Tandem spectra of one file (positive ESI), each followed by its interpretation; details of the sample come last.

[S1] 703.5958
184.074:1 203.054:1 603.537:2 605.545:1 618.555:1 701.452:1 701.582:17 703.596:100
The ion is C41H80N2NaO5+. Another ion of the same compound would help confirm this. Elutes at 667 s.

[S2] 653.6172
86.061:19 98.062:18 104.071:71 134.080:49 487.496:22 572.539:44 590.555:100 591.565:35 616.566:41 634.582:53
Fragments with one fitting formula: 134.080 C5H12NO3+, 104.071 C4H10NO2+, 86.061 C4H8NO+. Ranked ion formulas (unconfirmed): C40H81N2O4+ 0.19. Elutes at 704 s.

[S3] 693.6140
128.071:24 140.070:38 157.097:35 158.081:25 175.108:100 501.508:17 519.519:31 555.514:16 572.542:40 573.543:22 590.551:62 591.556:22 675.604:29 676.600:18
Likely formula C42H80N2O5 ([M+H]+, ion C42H81N2O5+). Estimated probability 0.77. Elutes at 702 s.
Assigned peaks: 675.604 = C42H79N2O4+ (loss of H2O); 590.551 = C38H72NO3+ (loss of C4H9NO2); 573.543 = C35H73O5+ (loss of C7H8N2); 572.542 = C38H70NO2+ (loss of C4H11NO3); 555.514 = C33H67N2O4+ (loss of C9H14O); 175.108 = C7H15N2O3+; 158.081 = C7H12NO3+; 157.097 = C7H13N2O2+; 140.070 = C7H10NO2+; 128.071 = C6H10NO2+

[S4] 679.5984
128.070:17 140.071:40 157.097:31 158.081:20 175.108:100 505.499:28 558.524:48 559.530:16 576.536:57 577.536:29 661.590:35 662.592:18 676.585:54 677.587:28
Losses from the precursor: H2O to 661.590. Elutes at 679 s.

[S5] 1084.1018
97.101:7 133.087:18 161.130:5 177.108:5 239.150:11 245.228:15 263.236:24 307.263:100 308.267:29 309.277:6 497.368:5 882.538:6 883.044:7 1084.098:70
Fragments with one fitting formula: 97.101 C7H13+. Elutes at 732 s.

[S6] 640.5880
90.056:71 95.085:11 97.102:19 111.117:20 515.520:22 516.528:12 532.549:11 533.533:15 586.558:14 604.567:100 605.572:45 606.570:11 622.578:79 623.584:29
Tentatively the lipid FA 36:0;O2 amide of beta-alanine (C39H77NO5, [M+H]+). Estimated probability 0.51. Elutes at 661 s.
Assigned peaks: 622.578 = C39H76NO4+ (loss of H2O); 604.567 = C39H74NO3+ (loss of 2 H2O); 586.558 = C39H72NO2+ (loss of 3 H2O); 533.533 = C36H69O2+ (loss of C3H9NO3); 532.549 = C36H70NO+ (loss of C3H8O4); 515.520 = C36H67O+ (loss of C3H11NO4); 111.117 = C8H15+; 97.102 = C7H13+; 95.085 = C7H11+; 90.056 = C3H8NO2+

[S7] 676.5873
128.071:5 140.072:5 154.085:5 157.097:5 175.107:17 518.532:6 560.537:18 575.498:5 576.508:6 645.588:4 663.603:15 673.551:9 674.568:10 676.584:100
The ion is C40H79NNaO5+. Another ion of the same compound would help confirm this. Elutes at 669 s.

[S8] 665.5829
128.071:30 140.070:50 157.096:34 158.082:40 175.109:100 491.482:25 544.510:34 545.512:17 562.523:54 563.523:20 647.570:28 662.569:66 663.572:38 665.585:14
Tentative composition C40H77N2O5+. Estimated probability 0.69. Elutes at 663 s.
Assigned peaks: 665.585 = C40H77N2O5+ precursor; 647.570 = C40H75N2O4+ (loss of H2O); 544.510 = C36H66NO2+ (loss of C4H11NO3); 491.482 = C33H63O2+ (loss of C7H14N2O3); 175.109 = C7H15N2O3+; 158.082 = C7H12NO3+; 157.096 = C7H13N2O2+; 140.070 = C7H10NO2+; 128.071 = C6H10NO2+

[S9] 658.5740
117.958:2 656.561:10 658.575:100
The ion is C40H77NNaO4+. Another ion of the same compound would help confirm this. Elutes at 745 s.

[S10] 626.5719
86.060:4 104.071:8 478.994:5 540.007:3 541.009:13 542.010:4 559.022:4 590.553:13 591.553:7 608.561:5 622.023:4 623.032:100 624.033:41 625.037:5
Losses from the precursor: 2 H2O to 590.553. Fragments with one fitting formula: 104.071 C4H10NO2+. Elutes at 634 s.

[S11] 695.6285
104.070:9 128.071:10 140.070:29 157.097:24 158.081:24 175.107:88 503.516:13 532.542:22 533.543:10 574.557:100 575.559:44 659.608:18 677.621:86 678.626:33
Likely formula C42H82N2O5 ([M+H]+, ion C42H83N2O5+). Estimated probability 0.82. Elutes at 682 s.
Assigned peaks: 677.621 = C42H81N2O4+ (loss of H2O); 659.608 = C42H79N2O3+ (loss of 2 H2O); 574.557 = C38H72NO2+ (loss of C4H11NO3); 532.542 = C36H70NO+ (loss of C6H13NO4); 503.516 = C35H67O+ (loss of C7H16N2O4); 175.107 = C7H15N2O3+; 158.081 = C7H12NO3+; 157.097 = C7H13N2O2+; 140.070 = C7H10NO2+; 128.071 = C6H10NO2+; 104.070 = C4H10NO2+

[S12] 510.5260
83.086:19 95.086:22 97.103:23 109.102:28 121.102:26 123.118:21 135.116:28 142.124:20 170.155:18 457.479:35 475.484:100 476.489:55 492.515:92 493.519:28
Tentative composition C33H68NO2+. Estimated probability 0.74. Elutes at 694 s.
Assigned peaks: 492.515 = C33H66NO+ (loss of H2O); 475.484 = C33H63O+ (loss of H2O + NH3); 457.479 = C33H61+ (loss of 2 H2O + NH3); 170.155 = C10H20NO+; 135.116 = C10H15+; 123.118 = C9H15+; 121.102 = C9H13+; 109.102 = C8H13+; 97.103 = C7H13+; 95.086 = C7H11+; 83.086 = C6H11+

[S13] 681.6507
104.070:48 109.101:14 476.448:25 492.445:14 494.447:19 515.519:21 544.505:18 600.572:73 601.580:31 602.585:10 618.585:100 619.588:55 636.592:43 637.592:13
Losses from the precursor: C2H7N to 636.592. Fragments with one fitting formula: 104.070 C4H10NO2+. Ranked ion formulas (unconfirmed): C42H85N2O4+ 0.45. Elutes at 750 s.

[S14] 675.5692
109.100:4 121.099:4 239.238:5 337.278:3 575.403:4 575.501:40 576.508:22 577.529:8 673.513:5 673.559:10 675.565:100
Likely formula C39H76N2O5 ([M+Na]+, ion C39H76N2NaO5+). Another ion of the same compound would help confirm this. Estimated probability 0.84. Elutes at 632 s.
Assigned peaks: 239.238 = C16H31O+

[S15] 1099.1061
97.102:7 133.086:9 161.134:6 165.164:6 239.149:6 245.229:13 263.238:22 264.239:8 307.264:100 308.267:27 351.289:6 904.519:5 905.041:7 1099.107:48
Fragments with one fitting formula: 165.164 C12H21+, 97.102 C7H13+. Elutes at 697 s.

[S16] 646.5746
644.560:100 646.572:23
Tentative composition C41H76NO4+. This scan alone may not settle the call. Elutes at 722 s.

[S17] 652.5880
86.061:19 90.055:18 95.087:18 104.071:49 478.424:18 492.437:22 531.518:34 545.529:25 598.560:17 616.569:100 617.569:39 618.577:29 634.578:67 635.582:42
Likely formula C40H77NO5 ([M+H]+, ion C40H78NO5+). Estimated probability 0.82. Elutes at 672 s.
Assigned peaks: 634.578 = C40H76NO4+ (loss of H2O); 616.569 = C40H74NO3+ (loss of 2 H2O); 598.560 = C40H72NO2+ (loss of 3 H2O); 545.529 = C37H69O2+ (loss of C3H9NO3); 531.518 = C36H67O2+ (loss of C4H11NO3); 478.424 = C30H56NO3+ (loss of C10H22O2); 104.071 = C4H10NO2+; 95.087 = C7H11+; 90.055 = C3H8NO2+; 86.061 = C4H8NO+

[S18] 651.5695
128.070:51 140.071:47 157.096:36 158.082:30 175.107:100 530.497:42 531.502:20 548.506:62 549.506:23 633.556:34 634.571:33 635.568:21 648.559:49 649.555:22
Losses from the precursor: H2O to 633.556. Ranked ion formulas (unconfirmed): C39H75N2O5+ 0.67. The first would be C39H74N2O5 as [M+H]+. If C39H75N2O5+: main product ions: 633.556 C39H73N2O4+, 548.506 C35H66NO3+, 530.497 C35H64NO2+, 175.107 C7H15N2O3+, 158.082 C7H12NO3+, 140.071 C7H10NO2+, 128.070 C6H10NO2+. Elutes at 645 s.

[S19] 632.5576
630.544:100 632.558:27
Tentative composition C40H74NO4+. This scan alone may not settle the call. Elutes at 700 s.

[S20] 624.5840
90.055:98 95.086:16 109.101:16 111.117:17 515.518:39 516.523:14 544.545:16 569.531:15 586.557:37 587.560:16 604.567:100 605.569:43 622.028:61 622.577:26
Fragments with one fitting formula: 111.117 C8H15+, 109.101 C8H13+, 95.086 C7H11+, 90.055 C3H8NO2+. Elutes at 739 s.

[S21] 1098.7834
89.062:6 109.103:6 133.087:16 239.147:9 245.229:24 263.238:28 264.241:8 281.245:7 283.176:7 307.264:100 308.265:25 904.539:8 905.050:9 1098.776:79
Fragments with one fitting formula: 109.103 C8H13+. Elutes at 711 s.

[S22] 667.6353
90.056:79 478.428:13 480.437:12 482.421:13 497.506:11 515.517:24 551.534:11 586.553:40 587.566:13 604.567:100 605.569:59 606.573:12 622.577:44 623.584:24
Losses from the precursor: C2H7N to 622.577. Fragments with one fitting formula: 90.056 C3H8NO2+. Elutes at 737 s.

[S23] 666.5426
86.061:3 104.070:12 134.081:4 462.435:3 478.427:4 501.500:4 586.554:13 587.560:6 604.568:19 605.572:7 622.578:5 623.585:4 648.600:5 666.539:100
Reads as inorganic or metal-containing ion. Estimated probability 0.80. Elutes at 724 s.

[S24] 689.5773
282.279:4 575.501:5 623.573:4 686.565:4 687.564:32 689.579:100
Tentative composition C40H78N2NaO5+. Another ion of the same compound would help confirm this. Elutes at 659 s.

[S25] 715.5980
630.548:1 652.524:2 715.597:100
Likely formula C42H80N2O5 ([M+Na]+, ion C42H80N2NaO5+). Another ion of the same compound would help confirm this. Estimated probability 0.73. Elutes at 703 s.

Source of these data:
Source given for the study: food metagenome
MS platform: maXis
This injection: setting: solid material, frozen; extract: ethanol-water (19:1); food category: food_source_plant; material: Lentils_dry_cooked_NS_as_to_fat_added_in_cooking; method: C18 reverse phase UHPLC, ESI positive, Bruker maXis impact HD
Dataset: GFOP - Food - Beverage - Data set 1
Keywords: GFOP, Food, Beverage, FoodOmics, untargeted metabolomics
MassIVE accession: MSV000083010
